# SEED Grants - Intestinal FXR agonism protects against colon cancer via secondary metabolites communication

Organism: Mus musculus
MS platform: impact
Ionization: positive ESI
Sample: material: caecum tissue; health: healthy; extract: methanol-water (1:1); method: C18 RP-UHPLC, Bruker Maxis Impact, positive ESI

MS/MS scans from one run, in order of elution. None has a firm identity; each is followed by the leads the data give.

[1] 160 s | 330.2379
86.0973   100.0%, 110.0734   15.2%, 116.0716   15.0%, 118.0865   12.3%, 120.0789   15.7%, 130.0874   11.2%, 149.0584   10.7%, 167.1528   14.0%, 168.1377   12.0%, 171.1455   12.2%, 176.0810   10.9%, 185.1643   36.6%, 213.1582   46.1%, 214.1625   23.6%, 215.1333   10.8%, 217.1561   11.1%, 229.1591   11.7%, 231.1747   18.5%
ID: Ion formula probably C16H32N3O4+. A better scan would help confirm this. (p = 0.53).
Peak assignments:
  86.0973 = C5H12N+
  118.0865 = C5H12NO2+
  149.0584 = C7H7N3O+•
  168.1377 = C10H18NO+
  176.0810 = C9H10N3O+
  185.1643 = C10H21N2O+
  217.1561 = C13H19N3+•
Candidates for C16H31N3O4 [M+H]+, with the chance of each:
  Val-Val-Ile, CCC(C)C(NC(=O)C(NC(=O)C(N)C(C)C)C(C)C)C(=O)O: 18%
  not listed: 82%

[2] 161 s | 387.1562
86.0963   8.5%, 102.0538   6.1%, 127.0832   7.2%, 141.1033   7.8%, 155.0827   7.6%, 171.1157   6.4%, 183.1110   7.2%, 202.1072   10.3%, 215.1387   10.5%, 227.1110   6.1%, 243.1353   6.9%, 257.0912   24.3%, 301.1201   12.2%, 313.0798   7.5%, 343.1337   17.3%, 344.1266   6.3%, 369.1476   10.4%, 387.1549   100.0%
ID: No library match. No formula scored well. Fragments with one fitting formula: 86.0963 C5H12N+. Commonly read as 86.0963 (leucine or isoleucine immonium), though other structures fit.

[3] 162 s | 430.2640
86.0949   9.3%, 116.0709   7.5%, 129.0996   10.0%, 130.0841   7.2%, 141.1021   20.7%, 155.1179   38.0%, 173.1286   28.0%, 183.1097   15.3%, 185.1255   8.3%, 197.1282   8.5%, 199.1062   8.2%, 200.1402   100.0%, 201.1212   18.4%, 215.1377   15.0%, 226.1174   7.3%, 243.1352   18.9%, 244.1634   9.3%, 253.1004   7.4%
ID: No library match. No formula scored well. Fragments with one fitting formula: 173.1286 C8H17N2O2+, 155.1179 C8H15N2O+, 141.1021 C7H13N2O+, 116.0709 C5H10NO2+.

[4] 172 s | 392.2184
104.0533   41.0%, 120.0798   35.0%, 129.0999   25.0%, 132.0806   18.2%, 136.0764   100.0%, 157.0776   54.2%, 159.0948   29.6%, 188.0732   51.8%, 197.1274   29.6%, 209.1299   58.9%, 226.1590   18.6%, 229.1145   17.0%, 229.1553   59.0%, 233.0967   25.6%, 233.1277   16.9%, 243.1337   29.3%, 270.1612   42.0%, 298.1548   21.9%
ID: Ion C20H30N3O5+, likely [M+H]+ of C20H29N3O5; structure open. A better scan would help confirm this. (p = 0.84).
Peak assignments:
  120.0798 = C8H10N+
  132.0806 = C9H10N+
  136.0764 = C8H10NO+
  197.1274 = C10H17N2O2+
  226.1590 = C16H20N+
  229.1553 = C11H21N2O3+
  233.0967 = C17H13O+
  233.1277 = C13H17N2O2+
  243.1337 = C11H19N2O4+
  270.1612 = C18H22O2+•
  298.1548 = C17H20N3O2+ loss of C3H10O3
Candidates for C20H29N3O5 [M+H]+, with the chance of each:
  Tyr-Pro-Ile, CCC(C)C(NC(=O)C1CCCN1C(=O)C(N)Cc1ccc(O)cc1)C(=O)O: 19%
  Tyr-Pro-Leu, CC(C)CC(NC(=O)C1CCCN1C(=O)C(N)Cc1ccc(O)cc1)C(=O)O: 8%
  Tyr-Leu-Pro, CC(C)CC(NC(=O)C(N)Cc1ccc(O)cc1)C(=O)N1CCCC1C(=O)O: 3%
  not listed: 70%

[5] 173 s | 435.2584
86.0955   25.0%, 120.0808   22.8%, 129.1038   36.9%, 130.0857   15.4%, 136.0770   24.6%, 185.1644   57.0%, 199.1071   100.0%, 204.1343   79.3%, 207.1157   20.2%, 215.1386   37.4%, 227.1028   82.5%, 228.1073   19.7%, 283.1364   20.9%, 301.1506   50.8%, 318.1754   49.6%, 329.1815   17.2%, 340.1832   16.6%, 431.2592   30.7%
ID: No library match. No formula scored well. Fragments with one fitting formula: 130.0857 C6H12NO2+, 120.0808 C8H10N+. Commonly read as 120.0808 (phenylalanine immonium), though other structures fit.

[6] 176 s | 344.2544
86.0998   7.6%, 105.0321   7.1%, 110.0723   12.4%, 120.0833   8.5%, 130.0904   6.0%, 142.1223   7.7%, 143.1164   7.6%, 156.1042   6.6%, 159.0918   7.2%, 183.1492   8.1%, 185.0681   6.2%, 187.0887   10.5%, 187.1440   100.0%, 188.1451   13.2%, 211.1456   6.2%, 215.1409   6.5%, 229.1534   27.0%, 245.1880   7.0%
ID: Ion C17H34N3O4+, likely [M+H]+ of C17H33N3O4; structure open. A better scan would help confirm this. (p = 0.82).
Peak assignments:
  142.1223 = C8H16NO+
  159.0918 = C10H11N2+
  183.1492 = C10H19N2O+
  187.1440 = C9H19N2O2+
  229.1534 = C11H21N2O3+
Candidates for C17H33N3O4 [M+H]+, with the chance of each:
  Val-Ile-Ile, CCC(C)C(NC(=O)C(NC(=O)C(N)C(C)C)C(C)CC)C(=O)O: 19%
  Val-Ile-Leu, CCC(C)C(NC(=O)C(N)C(C)C)C(=O)NC(CC(C)C)C(=O)O: 5%
  Leu-Val-Ile, CCC(C)C(NC(=O)C(NC(=O)C(N)CC(C)C)C(C)C)C(=O)O: 5%
  Ile-Val-Leu, CCC(C)C(N)C(=O)NC(C(=O)NC(CC(C)C)C(=O)O)C(C)C: 3%
  not listed: 68%

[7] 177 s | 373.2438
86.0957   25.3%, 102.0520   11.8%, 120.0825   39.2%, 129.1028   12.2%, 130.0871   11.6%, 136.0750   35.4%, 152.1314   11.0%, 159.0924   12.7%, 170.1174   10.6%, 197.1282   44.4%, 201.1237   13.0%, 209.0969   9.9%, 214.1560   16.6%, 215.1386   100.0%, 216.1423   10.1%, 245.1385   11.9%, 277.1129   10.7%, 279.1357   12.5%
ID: Ion C17H33N4O5+, likely [M+H]+ of C17H32N4O5; structure open. A better scan would help confirm this. (p = 0.81).
Peak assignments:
  86.0957 = C5H12N+
  129.1028 = C6H13N2O+
  136.0750 = C8H10NO+
  159.0924 = C10H11N2+
  170.1174 = C9H16NO2+
  197.1282 = C10H17N2O2+
  201.1237 = C9H17N2O3+
  215.1386 = C10H19N2O3+
  245.1385 = C12H21O5+

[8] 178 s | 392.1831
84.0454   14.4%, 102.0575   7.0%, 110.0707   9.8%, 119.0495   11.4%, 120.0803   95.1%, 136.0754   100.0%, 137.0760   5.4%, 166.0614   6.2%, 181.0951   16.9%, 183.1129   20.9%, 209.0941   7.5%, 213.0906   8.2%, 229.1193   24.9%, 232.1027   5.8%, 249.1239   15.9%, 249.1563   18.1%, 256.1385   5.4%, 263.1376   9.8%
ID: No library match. No formula scored well. Fragments with one fitting formula: 136.0754 C8H10NO+, 120.0803 C8H10N+, 110.0707 C5H8N3+. Commonly read as 136.0754 (tyrosine immonium), 120.0803 (phenylalanine immonium), though other structures fit.
